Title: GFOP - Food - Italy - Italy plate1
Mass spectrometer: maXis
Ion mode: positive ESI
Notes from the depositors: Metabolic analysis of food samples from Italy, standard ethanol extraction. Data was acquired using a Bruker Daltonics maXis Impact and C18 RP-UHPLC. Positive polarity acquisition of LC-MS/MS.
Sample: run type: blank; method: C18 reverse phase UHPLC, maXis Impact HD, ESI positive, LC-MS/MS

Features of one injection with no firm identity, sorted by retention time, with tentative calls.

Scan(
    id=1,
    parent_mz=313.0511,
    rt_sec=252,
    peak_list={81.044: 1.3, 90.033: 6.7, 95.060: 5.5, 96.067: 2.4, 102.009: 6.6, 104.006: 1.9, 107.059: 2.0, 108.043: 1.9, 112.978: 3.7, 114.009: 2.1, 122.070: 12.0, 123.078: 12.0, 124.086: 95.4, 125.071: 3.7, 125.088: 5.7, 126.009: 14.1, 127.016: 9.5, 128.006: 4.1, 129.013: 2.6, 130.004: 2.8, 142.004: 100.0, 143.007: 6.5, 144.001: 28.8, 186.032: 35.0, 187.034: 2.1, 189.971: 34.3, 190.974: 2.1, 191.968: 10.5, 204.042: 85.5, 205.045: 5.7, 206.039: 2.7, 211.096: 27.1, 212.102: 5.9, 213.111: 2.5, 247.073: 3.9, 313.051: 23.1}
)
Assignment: [M+H]+ of C12H13ClN4O2S; best candidate, uncertain: Cc1cc(C)nc(NS(=O)(=O)c2ccc(N)c(Cl)c2)n1.
Fragment ions: 90.033 C6H4N+; 95.060 C5H7N2+; 122.070 C6H8N3+ loss of C6H6ClNO2S; 124.086 C6H10N3+ loss of C6H4ClNO2S; 126.009 C6H5ClN+ loss of C6H9N3O2S; 189.971 C6H5ClNO2S+ loss of C6H9N3; 211.096 C12H11N4+ loss of H3ClO2S; 313.051 precursor
Ranked candidates for C12H13ClN4O2S [M+H]+: Cc1cc(C)nc(NS(=O)(=O)c2ccc(N)c(Cl)c2)n1 (0.65); Cc1cc(C)nc(NS(=O)(=O)c2ccc(N)cc2Cl)n1 (0.05); something else (0.30)

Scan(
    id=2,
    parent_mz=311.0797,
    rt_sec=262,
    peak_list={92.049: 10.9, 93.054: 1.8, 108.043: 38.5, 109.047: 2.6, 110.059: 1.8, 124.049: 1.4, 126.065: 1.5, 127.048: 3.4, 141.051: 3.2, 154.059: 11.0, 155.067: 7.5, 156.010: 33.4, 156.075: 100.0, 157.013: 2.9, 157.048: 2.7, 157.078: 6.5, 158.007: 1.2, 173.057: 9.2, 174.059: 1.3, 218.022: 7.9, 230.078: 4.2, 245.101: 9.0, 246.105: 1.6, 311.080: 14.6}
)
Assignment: Likely Sulfadimethoxine, COc1cc(NS(=O)(=O)c2ccc(N)cc2)nc(OC)n1 (C12H14N4O4S, [M+H]+). Likely class: Benzene and substituted derivatives.
Fragment ions: 92.049 C6H6N+ from *c1ccc(N)cc1; 108.043 C6H6NO+; 154.059 C6H8N3O2+ from *Nc1cc(OC)nc(OC)n1; 156.010 C6H6NO2S+ from *S(=O)(=O)c1ccc(N)cc1; 156.075 C6H10N3O2+ from *Nc1cc(OC)nc(OC)n1; 218.022 C6H8N3O4S+ from *S(=O)(=O)Nc1cc(OC)nc(OC)n1; 245.101 C12H13N4O2+ loss of H2O2S; 311.080 precursor
Ranked candidates for C12H14N4O4S [M+H]+: Sulfadimethoxine, COc1cc(NS(=O)(=O)c2ccc(N)cc2)nc(OC)n1 (0.79); sulphamoprine, COc1cc(OC)nc(NS(=O)(=O)c2ccc(N)cc2)n1 (0.09); Sulfadoxine, COc1ncnc(NS(=O)(=O)c2ccc(N)cc2)c1OC (0.05); something else (0.07)

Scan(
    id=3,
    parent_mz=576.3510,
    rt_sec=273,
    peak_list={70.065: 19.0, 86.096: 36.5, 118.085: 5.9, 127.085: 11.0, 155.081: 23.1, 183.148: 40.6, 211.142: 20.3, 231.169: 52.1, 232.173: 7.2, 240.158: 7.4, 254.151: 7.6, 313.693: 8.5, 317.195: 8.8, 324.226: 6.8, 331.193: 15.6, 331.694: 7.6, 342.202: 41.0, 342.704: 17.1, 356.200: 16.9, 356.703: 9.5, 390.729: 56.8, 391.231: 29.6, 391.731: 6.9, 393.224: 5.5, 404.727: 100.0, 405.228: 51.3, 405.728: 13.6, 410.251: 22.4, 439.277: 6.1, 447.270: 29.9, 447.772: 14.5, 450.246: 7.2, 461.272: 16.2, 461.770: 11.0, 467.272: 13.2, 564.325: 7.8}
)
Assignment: By mass alone: 118.085 C5H12NO2+, 86.096 C5H12N+, 70.065 C4H8N+. No confident formula. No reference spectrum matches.

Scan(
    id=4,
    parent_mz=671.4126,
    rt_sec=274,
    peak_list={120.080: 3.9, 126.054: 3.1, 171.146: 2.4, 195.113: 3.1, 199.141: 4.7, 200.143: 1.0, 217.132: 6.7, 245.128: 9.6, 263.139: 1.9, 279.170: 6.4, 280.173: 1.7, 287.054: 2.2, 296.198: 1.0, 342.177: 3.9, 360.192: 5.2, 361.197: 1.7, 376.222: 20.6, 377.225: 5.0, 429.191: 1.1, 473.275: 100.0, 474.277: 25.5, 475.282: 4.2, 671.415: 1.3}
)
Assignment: Tentatively CC(C)CC(NC(=O)C(Cc1ccccc1)NC(=O)C1CCCN1C(=O)C1CCCN1C(=O)C(NC(=O)C(N)C(C)C)C(C)C)C(=O)O or a related isomer (C35H54N6O7, [M+H]+).
Fragment ions: 199.141 C10H19N2O2+; 217.132 C13H17N2O+; 473.275 C25H37N4O5+ loss of C10H18N2O2
Ranked candidates for C35H54N6O7 [M+H]+: CC(C)CC(NC(=O)C(Cc1ccccc1)NC(=O)C1CCCN1C(=O)C1CCCN1C(=O)C(NC(=O)C(N)C(C)C)C(C)C)C(=O)O (0.58); CCC(C)C(NC(=O)C(Cc1ccccc1)NC(=O)C1CCCN1C(=O)C1CCCN1C(=O)C(NC(=O)C(N)C(C)C)C(C)C)C(=O)O (in silico) (0.05); something else (0.37)

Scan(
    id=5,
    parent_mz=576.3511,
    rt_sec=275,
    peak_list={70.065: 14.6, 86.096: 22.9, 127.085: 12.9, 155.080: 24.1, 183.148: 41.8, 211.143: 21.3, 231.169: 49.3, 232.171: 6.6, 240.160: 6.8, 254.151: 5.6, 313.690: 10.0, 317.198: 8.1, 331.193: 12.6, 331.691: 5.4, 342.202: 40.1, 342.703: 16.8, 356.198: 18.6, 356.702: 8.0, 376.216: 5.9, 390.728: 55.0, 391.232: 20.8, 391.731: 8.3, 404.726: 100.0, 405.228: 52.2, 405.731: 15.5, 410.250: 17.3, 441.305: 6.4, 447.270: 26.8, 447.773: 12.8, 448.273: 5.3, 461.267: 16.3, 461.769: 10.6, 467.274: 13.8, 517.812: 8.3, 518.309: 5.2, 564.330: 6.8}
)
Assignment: By mass alone: 86.096 C5H12N+, 70.065 C4H8N+. No confident formula. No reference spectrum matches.

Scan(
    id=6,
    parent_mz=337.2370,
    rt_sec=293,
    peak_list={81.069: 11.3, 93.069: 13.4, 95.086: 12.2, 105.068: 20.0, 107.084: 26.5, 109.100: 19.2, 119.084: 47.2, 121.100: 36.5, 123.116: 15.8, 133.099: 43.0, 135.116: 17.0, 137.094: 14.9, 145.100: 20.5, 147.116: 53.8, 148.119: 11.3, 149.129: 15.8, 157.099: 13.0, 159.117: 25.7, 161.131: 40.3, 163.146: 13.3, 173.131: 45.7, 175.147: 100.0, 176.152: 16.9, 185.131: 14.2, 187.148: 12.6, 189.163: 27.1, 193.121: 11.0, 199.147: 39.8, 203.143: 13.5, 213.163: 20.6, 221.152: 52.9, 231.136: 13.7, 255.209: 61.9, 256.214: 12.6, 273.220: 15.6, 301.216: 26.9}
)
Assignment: Ion C20H33O4+, likely [M+H]+ of C20H32O4; structure open.
Fragment ions: 81.069 C6H9+; 93.069 C7H9+; 95.086 C7H11+; 105.068 C8H9+; 107.084 C8H11+; 109.100 C8H13+; 119.084 C9H11+; 121.100 C9H13+; 123.116 C9H15+; 133.099 C10H13+; 135.116 C10H15+; 137.094 C9H13O+; 145.100 C11H13+ loss of C9H20O4; 147.116 C11H15+ loss of C9H18O4; 157.099 C12H13+ loss of C8H20O4; 159.117 C12H15+ loss of C8H18O4; 161.131 C12H17+ loss of C8H16O4; 163.146 C12H19+ loss of C8H14O4; 173.131 C13H17+ loss of C7H16O4; 175.147 C13H19+ loss of C7H14O4; 185.131 C14H17+ loss of C6H16O4; 187.148 C14H19+ loss of C6H14O4; 189.163 C14H21+ loss of C6H12O4; 193.121 C12H17O2+ loss of C8H16O2; 203.143 C14H19O+ loss of C6H14O3; 221.152 C14H21O2+ loss of C6H12O2; 255.209 C19H27+ loss of CH6O4; 273.220 C19H29O+ loss of CH2O2 + H2O; 301.216 C20H29O2+ loss of 2 H2O

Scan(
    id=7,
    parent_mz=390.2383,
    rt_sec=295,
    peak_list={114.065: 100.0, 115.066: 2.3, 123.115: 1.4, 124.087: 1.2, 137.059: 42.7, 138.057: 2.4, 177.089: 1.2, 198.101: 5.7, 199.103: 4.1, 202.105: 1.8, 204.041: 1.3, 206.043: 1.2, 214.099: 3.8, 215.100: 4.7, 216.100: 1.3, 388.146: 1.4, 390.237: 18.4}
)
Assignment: Tentative formulas, best first: C19H37NO5P+ 0.18. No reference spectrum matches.

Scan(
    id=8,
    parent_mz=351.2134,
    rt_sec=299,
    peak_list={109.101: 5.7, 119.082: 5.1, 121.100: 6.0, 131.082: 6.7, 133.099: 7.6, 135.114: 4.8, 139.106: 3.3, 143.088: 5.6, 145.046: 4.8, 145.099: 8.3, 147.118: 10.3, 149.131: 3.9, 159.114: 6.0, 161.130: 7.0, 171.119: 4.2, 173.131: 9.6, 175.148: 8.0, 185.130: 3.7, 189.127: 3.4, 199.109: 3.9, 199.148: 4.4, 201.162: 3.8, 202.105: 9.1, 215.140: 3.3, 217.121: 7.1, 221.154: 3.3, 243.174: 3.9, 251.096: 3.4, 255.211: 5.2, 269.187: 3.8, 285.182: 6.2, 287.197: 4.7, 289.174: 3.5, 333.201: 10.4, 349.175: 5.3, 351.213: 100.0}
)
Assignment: Ion C20H31O5+, likely [M+H]+ of C20H30O5; structure open.
Fragment ions: 109.101 C8H13+; 121.100 C9H13+; 133.099 C10H13+; 135.114 C10H15+; 145.099 C11H13+; 149.131 C11H17+; 159.114 C12H15+ loss of C8H16O5; 161.130 C12H17+ loss of C8H14O5; 173.131 C13H17+ loss of C7H14O5; 175.148 C13H19+ loss of C7H12O5; 185.130 C14H17+ loss of C6H14O5; 189.127 C13H17O+ loss of C7H14O4; 199.148 C15H19+ loss of C5H12O5; 201.162 C15H21+ loss of C5H10O5; 215.140 C15H19O+ loss of C5H12O4; 217.121 C14H17O2+ loss of C6H14O3; 221.154 C14H21O2+ loss of C6H10O3; 243.174 C17H23O+ loss of C3H8O4; 255.211 C19H27+ loss of CH4O5; 269.187 C19H25O+ loss of CH6O4; 285.182 C19H25O2+ loss of CH6O3; 287.197 C19H27O2+ loss of CH2O2 + H2O; 333.201 C20H29O4+ loss of H2O; 351.213 precursor

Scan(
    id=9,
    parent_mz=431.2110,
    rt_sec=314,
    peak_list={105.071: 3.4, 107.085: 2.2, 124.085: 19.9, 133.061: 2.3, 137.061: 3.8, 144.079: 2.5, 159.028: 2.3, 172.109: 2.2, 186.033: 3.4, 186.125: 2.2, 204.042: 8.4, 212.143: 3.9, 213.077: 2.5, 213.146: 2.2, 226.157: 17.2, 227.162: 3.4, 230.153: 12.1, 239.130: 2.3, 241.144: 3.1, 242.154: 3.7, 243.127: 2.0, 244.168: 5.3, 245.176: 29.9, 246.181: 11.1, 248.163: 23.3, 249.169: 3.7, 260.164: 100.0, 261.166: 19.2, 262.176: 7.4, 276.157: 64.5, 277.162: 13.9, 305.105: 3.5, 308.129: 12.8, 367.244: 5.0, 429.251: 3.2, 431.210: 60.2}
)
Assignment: Tentative formulas, best first: C18H31N4O8+ 0.08; C22H31N4O3S+ 0.08. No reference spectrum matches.

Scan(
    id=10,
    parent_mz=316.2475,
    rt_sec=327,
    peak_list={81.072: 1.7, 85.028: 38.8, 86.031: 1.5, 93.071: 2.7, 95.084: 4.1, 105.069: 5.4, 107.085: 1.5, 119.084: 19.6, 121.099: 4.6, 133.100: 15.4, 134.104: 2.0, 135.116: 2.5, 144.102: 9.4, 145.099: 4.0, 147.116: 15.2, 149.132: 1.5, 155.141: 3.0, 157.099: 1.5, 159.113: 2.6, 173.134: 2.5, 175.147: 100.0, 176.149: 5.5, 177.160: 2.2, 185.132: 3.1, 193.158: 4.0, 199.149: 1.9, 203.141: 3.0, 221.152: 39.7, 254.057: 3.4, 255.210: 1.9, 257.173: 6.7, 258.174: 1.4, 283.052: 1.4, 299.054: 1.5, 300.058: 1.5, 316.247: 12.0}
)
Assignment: Composition C17H34NO4+; not identified further.
Fragment ions: 85.028 C4H5O2+; 95.084 C7H11+; 105.069 C8H9+; 119.084 C9H11+ loss of C8H23NO4; 121.099 C9H13+ loss of C8H21NO4; 133.100 C10H13+ loss of C7H21NO4; 144.102 C7H14NO2+ loss of C10H20O2; 145.099 C11H13+ loss of C6H21NO4; 147.116 C11H15+ loss of C6H19NO4; 221.152 C14H21O2+ loss of C3H13NO2; 257.173 C14H25O4+ loss of C3H9N; 316.247 precursor

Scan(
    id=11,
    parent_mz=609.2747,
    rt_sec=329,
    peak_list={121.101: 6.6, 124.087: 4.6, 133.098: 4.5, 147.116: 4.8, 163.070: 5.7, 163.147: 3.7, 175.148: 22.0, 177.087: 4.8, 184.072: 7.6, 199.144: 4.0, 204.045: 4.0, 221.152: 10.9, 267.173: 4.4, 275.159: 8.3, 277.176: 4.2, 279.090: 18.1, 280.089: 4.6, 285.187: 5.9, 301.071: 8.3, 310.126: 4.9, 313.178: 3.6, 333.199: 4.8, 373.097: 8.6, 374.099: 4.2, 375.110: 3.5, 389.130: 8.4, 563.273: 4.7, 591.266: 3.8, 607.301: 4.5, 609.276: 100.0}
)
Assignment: By mass alone: 163.147 C12H19+, 147.116 C11H15+, 121.101 C9H13+. Tentative formulas, best first: C28H41N4O11+ 0.19. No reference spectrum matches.

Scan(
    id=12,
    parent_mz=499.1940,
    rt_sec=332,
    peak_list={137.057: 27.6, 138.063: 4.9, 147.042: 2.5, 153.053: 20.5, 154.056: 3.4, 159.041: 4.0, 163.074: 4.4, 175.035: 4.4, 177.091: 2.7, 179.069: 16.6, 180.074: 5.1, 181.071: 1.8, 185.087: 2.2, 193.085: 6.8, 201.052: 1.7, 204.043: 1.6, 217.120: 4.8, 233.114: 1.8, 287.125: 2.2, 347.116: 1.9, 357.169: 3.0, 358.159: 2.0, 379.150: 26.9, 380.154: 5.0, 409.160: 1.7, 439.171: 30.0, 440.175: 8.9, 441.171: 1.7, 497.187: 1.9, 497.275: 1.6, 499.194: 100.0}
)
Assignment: [M+Na]+ of C25H32O9; best candidate, uncertain: COc1cc(CCC(CC(CCc2cc(O)c(O)c(OC)c2)OC(C)=O)OC(C)=O)ccc1O.
Fragment ions: 147.042 C9H7O2+; 153.053 C8H9O3+; 163.074 C10H11O2+; 177.091 C11H13O2+; 179.069 C10H11O3+; 193.085 C11H13O3+; 217.120 C14H17O2+; 357.169 C21H25O5+ loss of C4H7NaO4
Ranked candidates for C25H32O9 [M+Na]+: COc1cc(CCC(CC(CCc2cc(O)c(O)c(OC)c2)OC(C)=O)OC(C)=O)ccc1O (0.56); something else (0.44)

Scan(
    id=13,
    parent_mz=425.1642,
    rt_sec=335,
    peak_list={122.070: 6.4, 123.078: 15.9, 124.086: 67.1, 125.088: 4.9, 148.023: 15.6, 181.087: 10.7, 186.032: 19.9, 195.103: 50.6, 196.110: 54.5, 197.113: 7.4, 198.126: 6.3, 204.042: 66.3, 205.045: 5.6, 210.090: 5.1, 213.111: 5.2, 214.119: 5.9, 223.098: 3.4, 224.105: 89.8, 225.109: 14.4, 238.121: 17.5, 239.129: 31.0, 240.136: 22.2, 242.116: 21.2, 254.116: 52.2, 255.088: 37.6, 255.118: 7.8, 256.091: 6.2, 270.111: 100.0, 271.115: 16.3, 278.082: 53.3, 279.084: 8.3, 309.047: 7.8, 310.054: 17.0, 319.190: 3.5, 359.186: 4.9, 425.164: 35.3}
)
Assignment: Tentative formulas, best first: C18H25N4O8+ 0.09. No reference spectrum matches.

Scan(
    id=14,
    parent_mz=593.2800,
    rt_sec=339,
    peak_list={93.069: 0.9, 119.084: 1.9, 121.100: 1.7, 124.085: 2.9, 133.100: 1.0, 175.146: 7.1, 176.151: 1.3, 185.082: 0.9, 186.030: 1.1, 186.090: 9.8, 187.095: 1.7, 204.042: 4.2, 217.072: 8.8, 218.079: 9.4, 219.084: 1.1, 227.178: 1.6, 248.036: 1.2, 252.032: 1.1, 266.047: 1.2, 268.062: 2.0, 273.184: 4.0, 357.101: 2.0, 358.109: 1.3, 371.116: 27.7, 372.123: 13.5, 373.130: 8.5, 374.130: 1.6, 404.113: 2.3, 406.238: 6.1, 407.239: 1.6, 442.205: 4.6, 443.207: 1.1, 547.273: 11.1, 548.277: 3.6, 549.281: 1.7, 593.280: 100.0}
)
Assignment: Losses from the precursor: CH2O2 to 547.273. Tentative formulas, best first: C33H41N2O8+ 0.10. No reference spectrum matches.

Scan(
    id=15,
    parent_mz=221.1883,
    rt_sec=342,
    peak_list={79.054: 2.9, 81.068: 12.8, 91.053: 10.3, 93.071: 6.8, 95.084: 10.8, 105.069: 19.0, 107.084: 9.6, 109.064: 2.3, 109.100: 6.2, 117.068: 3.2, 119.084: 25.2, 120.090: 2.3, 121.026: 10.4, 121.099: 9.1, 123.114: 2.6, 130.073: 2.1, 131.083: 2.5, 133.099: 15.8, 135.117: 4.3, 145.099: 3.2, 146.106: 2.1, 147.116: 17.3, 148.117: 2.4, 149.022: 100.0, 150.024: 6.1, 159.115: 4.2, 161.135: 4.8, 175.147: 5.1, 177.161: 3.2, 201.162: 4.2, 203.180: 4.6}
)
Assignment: Ion C15H25O+, likely [M+H]+ of C15H24O; structure open.
Fragment ions: 81.068 C6H9+ loss of C9H16O; 91.053 C7H7+ loss of C8H18O; 93.071 C7H9+ loss of C8H16O; 95.084 C7H11+ loss of C8H14O; 105.069 C8H9+ loss of C7H16O; 107.084 C8H11+ loss of C7H14O; 109.100 C8H13+ loss of C7H12O; 119.084 C9H11+ loss of C6H14O; 121.099 C9H13+ loss of C6H12O; 133.099 C10H13+ loss of C5H12O; 147.116 C11H15+ loss of C4H10O; 159.115 C12H15+ loss of C3H10O; 175.147 C13H19+ loss of C2H6O

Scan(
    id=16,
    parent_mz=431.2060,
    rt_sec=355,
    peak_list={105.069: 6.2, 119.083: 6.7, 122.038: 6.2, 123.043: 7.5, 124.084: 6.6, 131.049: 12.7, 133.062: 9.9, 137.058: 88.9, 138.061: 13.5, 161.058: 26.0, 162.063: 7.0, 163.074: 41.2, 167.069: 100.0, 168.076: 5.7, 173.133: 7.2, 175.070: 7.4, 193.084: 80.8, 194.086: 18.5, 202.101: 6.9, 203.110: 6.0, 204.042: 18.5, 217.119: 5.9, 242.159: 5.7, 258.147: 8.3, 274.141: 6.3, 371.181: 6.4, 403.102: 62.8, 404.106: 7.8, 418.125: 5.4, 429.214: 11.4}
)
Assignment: Composition C24H31O7+; not identified further. A better scan would help confirm this.
Fragment ions: 105.069 C8H9+; 119.083 C9H11+; 123.043 C7H7O2+; 131.049 C9H7O+; 133.062 C9H9O+; 137.058 C8H9O2+; 161.058 C10H9O2+; 163.074 C10H11O2+; 167.069 C9H11O3+; 173.133 C13H17+; 193.084 C11H13O3+; 217.119 C14H17O2+; 371.181 C22H27O5+ loss of C2H4O2
